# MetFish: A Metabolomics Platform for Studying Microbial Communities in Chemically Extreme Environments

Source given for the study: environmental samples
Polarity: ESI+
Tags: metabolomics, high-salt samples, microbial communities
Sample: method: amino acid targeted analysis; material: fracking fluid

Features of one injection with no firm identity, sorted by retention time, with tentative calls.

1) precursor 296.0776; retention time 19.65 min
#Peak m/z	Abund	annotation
57.071	26.9	C4H9+
69.071	9.9	C5H9+
71.050	15.9	C4H7O+
81.071	10.7	C6H9+
83.086	26.4	C6H11+
88.022	11.6	C3H6NS+
93.071	9.6	C7H9+
95.086	20.3	C7H11+
97.065	12.9	C6H9O+
99.045	10.7	C5H7O2+
107.086	10.9	C8H11+
109.102	20.2	C8H13+
111.081	55.2	C7H11O+
119.086	11.2	C9H11+
121.102	18.5	C9H13+
123.081	33.3	C8H11O+
123.117	14.2	C9H15+
125.097	11.1	C8H13O+
135.117	14.1	C10H15+
137.096	12.2	C9H13O+
161.133	10.8	C12H17+
167.994	100.0	C7H6NS2+
172.076	12.2	C11H10NO+
175.149	24.4
222.041	11.7	C11H12NS2+
278.067	62.8	C14H16NOS2+
279.200	10.8
296.078	58.2	C14H18NO2S2+ (precursor)
Which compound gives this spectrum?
C14H18NO2S2+; most likely C14H17NO2S2 as [M+H]+. No structure assigned. Estimated probability 0.84.
Ranked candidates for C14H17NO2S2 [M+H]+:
O=C(O)CCCCCCSc1nc2ccccc2s1 (in silico) 0.13
7-(1,3-benzothiazol-2-ylsulfanyl)-1-hydroxyheptan-2-one, O=C(CO)CCCCCSc1nc2ccccc2s1 0.05
not listed 0.82

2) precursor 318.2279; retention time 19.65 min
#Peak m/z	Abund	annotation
55.055	16.5	C4H7+
57.034	9.8	C3H5O+
57.071	12.5	C4H9+
69.071	20.7	C5H9+
81.071	10.3	C6H9+
83.086	18.9	C6H11+
93.070	7.6	C7H9+
95.050	9.2	C6H7O+
95.086	18.2	C7H11+
97.065	22.9	C6H9O+
99.044	9.4	C5H7O2+
99.081	7.9	C6H11O+
101.060	11.7	C5H9O2+
107.086	17.8	C8H11+
109.065	10.5	C7H9O+
109.102	8.0	C8H13+
111.081	21.5	C7H11O+
113.060	100.0	C6H9O2+
121.102	19.4	C9H13+
123.081	27.0	C8H11O+
123.117	11.2	C9H15+
125.096	9.9	C8H13O+
139.112	7.6	C9H15O+
149.096	8.1	C10H13O+
167.107	12.0	C10H15O2+
170.097	7.8
171.103	18.5
238.002	14.3
Identity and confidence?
Ion formula probably C16H32NO5+. Estimated probability 0.55.

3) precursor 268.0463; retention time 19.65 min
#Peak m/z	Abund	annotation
57.071	11.2	C4H9+
69.071	5.6	C5H9+
81.071	7.6	C6H9+
83.086	8.0	C6H11+
88.022	6.3	C3H6NS+
95.086	10.4	C7H11+
97.065	6.7	C6H9O+
107.086	6.9	C8H11+
109.065	8.4	C7H9O+
109.102	15.9
111.081	5.1	C7H11O+
113.060	8.0	C6H9O2+
119.086	5.4	C9H11+
121.102	10.3	C9H13+
123.081	20.3	C8H11O+
123.117	8.1
125.096	6.3
133.102	5.0	C10H13+
135.117	6.9
137.097	4.9	C9H13O+
149.133	5.1
157.089	5.7
167.994	100.0	C7H6NS2+
168.997	5.5
169.086	9.3
250.035	13.8
253.003	6.0
268.047	41.7	C12H14NO2S2+ (precursor)
What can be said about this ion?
Ion formula probably C12H14NO2S2+. Estimated probability 0.57.

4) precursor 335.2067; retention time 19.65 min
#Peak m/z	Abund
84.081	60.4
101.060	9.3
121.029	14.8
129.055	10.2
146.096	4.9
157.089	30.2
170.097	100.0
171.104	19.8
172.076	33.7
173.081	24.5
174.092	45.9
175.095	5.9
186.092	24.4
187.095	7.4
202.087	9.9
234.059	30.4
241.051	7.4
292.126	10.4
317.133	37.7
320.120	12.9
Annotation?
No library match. Formula: undetermined. Fragments with one fitting formula: 129.055 C6H9O3+, 101.060 C5H9O2+, 84.081 C5H10N+. Possible markers: 84.081 (lysine or pipecolate immonium).

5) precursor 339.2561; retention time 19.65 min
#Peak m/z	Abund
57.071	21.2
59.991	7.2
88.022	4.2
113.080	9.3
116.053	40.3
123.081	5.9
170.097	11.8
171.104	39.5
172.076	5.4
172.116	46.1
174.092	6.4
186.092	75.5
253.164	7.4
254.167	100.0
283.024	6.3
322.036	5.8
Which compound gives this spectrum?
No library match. Formula: undetermined. Fragments with one fitting formula: 123.081 C8H11O+, 57.071 C4H9+.

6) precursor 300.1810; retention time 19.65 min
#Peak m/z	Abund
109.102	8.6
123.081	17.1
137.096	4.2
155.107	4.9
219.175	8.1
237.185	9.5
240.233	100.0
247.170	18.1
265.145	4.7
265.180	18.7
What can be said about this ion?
Ion formula probably C15H26NO5+. Some main peaks are unassigned, so the spectrum may be mixed.

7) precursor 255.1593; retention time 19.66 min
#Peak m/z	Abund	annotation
57.071	19.2	C4H9+
83.086	4.7	C6H11+
88.022	14.9
90.018	5.1
95.086	7.7	C7H11+
105.034	11.4	C7H5O+
107.086	4.2	C8H11+
109.102	21.5	C8H13+
113.080	9.0
121.102	6.2	C9H13+
121.990	4.2
123.081	6.3	C8H11O+
125.096	5.5	C8H13O+
137.096	10.7	C9H13O+
139.076	18.6	C8H11O2+
149.133	11.1	C11H17+
151.148	12.8	C11H19+
154.086	13.0
155.977	8.0
167.143	8.5	C11H19O+
191.143	6.6	C13H19O+
193.159	4.9	C13H21O+
195.138	100.0	C12H19O2+
196.142	9.9
215.979	5.8
Annotation?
C14H23O4+; most likely C14H22O4 as [M+H]+. No structure assigned. Estimated probability 0.88.

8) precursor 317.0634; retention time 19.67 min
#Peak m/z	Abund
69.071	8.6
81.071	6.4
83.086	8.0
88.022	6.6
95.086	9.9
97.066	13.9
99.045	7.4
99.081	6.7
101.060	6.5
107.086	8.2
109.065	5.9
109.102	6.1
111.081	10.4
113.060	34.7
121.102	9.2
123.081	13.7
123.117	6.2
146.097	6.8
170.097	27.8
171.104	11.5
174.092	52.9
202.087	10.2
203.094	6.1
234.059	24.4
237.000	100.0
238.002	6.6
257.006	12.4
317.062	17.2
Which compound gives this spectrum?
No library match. Formula: undetermined. Fragments with one fitting formula: 123.081 C8H11O+, 113.060 C6H9O2+, 111.081 C7H11O+, 109.102 C8H13+, 109.065 C7H9O+, 107.086 C8H11+, 101.060 C5H9O2+, 99.081 C6H11O+, 99.045 C5H7O2+, 97.066 C6H9O+, 95.086 C7H11+, 83.086 C6H11+, 81.071 C6H9+, 69.071 C5H9+.

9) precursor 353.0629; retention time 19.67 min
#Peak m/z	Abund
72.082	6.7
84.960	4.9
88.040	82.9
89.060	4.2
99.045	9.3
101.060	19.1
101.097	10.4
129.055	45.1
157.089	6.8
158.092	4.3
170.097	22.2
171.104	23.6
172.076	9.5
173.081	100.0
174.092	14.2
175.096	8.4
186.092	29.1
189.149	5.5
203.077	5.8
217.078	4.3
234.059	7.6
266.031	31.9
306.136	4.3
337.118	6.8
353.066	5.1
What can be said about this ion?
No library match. Formula candidates: C15H17N2O4S2+ (82% of fragment height); C14H13N2O9+ (76% of fragment height). If right, neutral C15H16N2O4S2, [M+H]+. Assuming C15H17N2O4S2+: main product ions: 266.031 C12H12NO2S2+, 234.059 C12H12NO2S+, 186.092 C12H12NO+, 173.081 C8H13O4+, 172.076 C11H10NO+, 129.055 C6H9O3+, 101.060 C5H9O2+, 99.045 C5H7O2+, 88.040 C3H6NO2+, 72.082 C4H10N+.

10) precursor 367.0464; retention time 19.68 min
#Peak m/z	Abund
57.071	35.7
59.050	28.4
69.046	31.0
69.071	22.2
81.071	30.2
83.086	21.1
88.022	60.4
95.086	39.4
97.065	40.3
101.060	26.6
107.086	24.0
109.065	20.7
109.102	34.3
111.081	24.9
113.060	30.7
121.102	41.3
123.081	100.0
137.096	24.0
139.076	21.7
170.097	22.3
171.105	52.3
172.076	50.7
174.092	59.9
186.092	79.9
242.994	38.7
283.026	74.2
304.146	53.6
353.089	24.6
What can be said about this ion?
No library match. Formula candidates: C12H17ClN2O7P+ (89% of fragment height). Fragments with one fitting formula: 123.081 C8H11O+, 121.102 C9H13+, 113.060 C6H9O2+, 111.081 C7H11O+, 109.102 C8H13+, 109.065 C7H9O+, 107.086 C8H11+, 101.060 C5H9O2+, 97.065 C6H9O+, 95.086 C7H11+, 83.086 C6H11+, 81.071 C6H9+, 69.071 C5H9+, 69.046 C3H5N2+, 59.050 C3H7O+, 57.071 C4H9+.

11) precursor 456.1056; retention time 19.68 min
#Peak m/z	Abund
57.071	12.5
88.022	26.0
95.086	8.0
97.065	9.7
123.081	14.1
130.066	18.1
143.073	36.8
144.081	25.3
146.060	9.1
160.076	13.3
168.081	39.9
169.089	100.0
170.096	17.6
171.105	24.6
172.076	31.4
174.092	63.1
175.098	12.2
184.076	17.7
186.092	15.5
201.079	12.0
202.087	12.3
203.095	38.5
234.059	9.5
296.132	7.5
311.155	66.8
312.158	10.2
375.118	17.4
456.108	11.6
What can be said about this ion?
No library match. Formula: undetermined. Fragments with one fitting formula: 144.081 C10H10N+, 130.066 C9H8N+, 123.081 C8H11O+, 97.065 C6H9O+, 95.086 C7H11+, 57.071 C4H9+. Possible markers: 130.066 (indole methylene).

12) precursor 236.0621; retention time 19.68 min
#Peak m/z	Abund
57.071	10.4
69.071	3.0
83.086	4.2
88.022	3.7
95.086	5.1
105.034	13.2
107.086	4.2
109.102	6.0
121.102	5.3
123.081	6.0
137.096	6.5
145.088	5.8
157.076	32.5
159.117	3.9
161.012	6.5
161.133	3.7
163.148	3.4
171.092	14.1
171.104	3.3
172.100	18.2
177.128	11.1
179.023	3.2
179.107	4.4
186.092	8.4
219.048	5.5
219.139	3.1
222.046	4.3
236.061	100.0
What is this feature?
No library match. Formula: undetermined. Fragments with one fitting formula: 157.076 C10H9N2+.

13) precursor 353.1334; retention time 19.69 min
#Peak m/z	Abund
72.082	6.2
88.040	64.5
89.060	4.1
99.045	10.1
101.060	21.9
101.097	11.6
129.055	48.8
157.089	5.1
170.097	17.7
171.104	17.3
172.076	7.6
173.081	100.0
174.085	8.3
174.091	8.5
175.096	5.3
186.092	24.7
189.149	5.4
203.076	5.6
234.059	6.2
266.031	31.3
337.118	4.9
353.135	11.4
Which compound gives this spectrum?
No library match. Formula: undetermined. Fragments with one fitting formula: 101.097 C6H13O+, 101.060 C5H9O2+, 99.045 C5H7O2+, 88.040 C3H6NO2+, 72.082 C4H10N+.

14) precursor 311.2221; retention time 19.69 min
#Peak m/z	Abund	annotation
57.071	34.2	C4H9+
69.071	21.9	C5H9+
81.071	18.5	C6H9+
83.086	17.2	C6H11+
93.071	21.4	C7H9+
95.050	22.6	C6H7O+
95.086	33.8	C7H11+
97.066	71.2	C6H9O+
99.045	100.0	C5H7O2+
101.060	18.0	C5H9O2+
107.086	30.7	C8H11+
109.102	37.5	C8H13+
111.081	34.4	C7H11O+
113.060	21.2	C6H9O2+
115.076	25.3	C6H11O2+
119.087	16.0	C9H11+
121.102	29.2	C9H13+
123.081	89.7	C8H11O+
123.117	25.6	C9H15+
125.097	18.7	C8H13O+
137.096	28.7	C9H13O+
157.089	21.6
170.097	17.8
171.105	26.8
172.076	30.0
186.092	33.9
219.175	42.1	C15H23O+
297.071	39.0
Which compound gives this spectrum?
C18H31O4+; most likely C18H30O4 as [M+H]+. No structure assigned. Estimated probability 0.83.
Ranked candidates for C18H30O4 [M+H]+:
Sterebin A, CC(=O)C=CC1C(C)(O)C(O)C(O)C2C(C)(C)CCCC21C 0.15
not listed 0.85

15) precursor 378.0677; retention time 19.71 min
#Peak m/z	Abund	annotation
57.071	14.5	C4H9+
88.022	6.3	C3H6NS+
95.086	7.5	C7H11+
97.065	13.0	C6H9O+
99.045	13.1	C5H7O2+
116.053	18.7	C5H10NS+
123.081	10.7	C8H11O+
132.081	10.5	C9H10N+
144.009	51.3
160.076	22.1	C10H10NO+
170.097	15.2
171.105	58.1
172.115	8.0
174.092	67.1
175.099	13.6
186.092	82.0	C12H12NO+
187.096	8.7
188.071	7.8	C11H10NO2+
203.094	100.0	C12H13NO2+•
204.098	9.4
218.064	11.0	C12H12NOS+
234.058	6.2
235.066	50.9	C12H13NO2S+•
236.062	8.4
236.073	13.0
251.085	21.9
263.105	10.5
278.129	6.3
What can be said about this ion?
Ion formula probably C17H17ClN3O3S+. Estimated probability 0.75.

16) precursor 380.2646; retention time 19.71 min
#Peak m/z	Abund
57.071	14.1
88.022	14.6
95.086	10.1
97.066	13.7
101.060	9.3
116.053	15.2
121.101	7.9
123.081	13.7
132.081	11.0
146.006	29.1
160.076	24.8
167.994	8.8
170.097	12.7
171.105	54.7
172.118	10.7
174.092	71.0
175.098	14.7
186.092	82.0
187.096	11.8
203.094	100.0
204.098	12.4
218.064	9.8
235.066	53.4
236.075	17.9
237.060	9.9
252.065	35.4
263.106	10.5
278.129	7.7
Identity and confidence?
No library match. Formula candidates: C18H38NO7+ (60% of fragment height). Fragments with one fitting formula: 132.081 C9H10N+, 123.081 C8H11O+, 121.101 C9H13+, 101.060 C5H9O2+, 97.066 C6H9O+, 95.086 C7H11+, 57.071 C4H9+.

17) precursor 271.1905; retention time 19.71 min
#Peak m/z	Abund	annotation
57.071	17.0	C4H9+
69.046	11.9
69.071	9.3	C5H9+
71.086	7.3	C5H11+
72.045	36.8
81.070	7.9	C6H9+
83.086	8.6	C6H11+
88.022	10.7
95.086	14.9	C7H11+
97.066	9.9	C6H9O+
99.081	6.4	C6H11O+
101.060	8.2	C5H9O2+
109.102	16.0	C8H13+
111.081	7.9	C7H11O+
113.060	7.9	C6H9O2+
119.086	6.7	C9H11+
121.102	10.6	C9H13+
123.081	11.2	C8H11O+
137.096	13.4	C9H13O+
149.133	6.6	C11H17+
189.164	8.2	C14H21+
195.138	100.0	C12H19O2+
207.175	6.8	C14H23O+
235.170	15.1	C15H23O2+
240.233	40.8
254.212	14.9
254.248	7.5
255.159	42.4	C14H23O4+
What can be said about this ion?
C15H27O4+; most likely C15H26O4 as [M+H]+. No structure assigned. Estimated probability 0.88.

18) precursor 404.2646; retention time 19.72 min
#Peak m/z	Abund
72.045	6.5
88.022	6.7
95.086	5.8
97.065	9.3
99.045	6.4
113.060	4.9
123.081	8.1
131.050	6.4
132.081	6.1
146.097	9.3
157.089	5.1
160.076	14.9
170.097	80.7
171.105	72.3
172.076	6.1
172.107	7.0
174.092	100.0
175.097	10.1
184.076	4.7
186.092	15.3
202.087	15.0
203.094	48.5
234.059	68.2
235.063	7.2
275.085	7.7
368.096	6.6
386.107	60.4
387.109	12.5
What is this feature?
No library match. Formula candidates: C20H38NO7+ (65% of fragment height). Fragments with one fitting formula: 146.097 C10H12N+, 132.081 C9H10N+, 99.045 C5H7O2+, 97.065 C6H9O+, 95.086 C7H11+, 72.045 C3H6NO+.

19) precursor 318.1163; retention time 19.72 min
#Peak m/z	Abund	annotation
55.055	11.4	C4H7+
57.034	9.6	C3H5O+
69.071	22.4	C5H9+
81.070	11.6	C6H9+
83.086	13.9	C6H11+
95.050	15.9	C6H7O+
95.086	18.8	C7H11+
97.065	32.6	C6H9O+
99.045	15.8	C5H7O2+
99.081	11.5	C6H11O+
101.060	12.3	C5H9O2+
107.086	10.8	C8H11+
109.065	9.7	C7H9O+
109.102	10.7	C8H13+
111.081	18.2	C7H11O+
113.060	68.2	C6H9O2+
121.102	17.1	C9H13+
123.081	25.2	C8H11O+
170.097	38.5
171.104	64.7
174.092	50.7
196.112	12.0	C14H14N+
203.094	26.1	C12H13NO2+•
220.080	11.9	C12H14NOS+
234.059	17.5	C12H12NO2S+
237.000	33.7
238.002	12.5
318.116	100.0	C17H20NO3S+ (precursor)
Best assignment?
Ion formula probably C17H20NO3S+. Another ion of the same compound would help confirm this. Estimated probability 0.79.
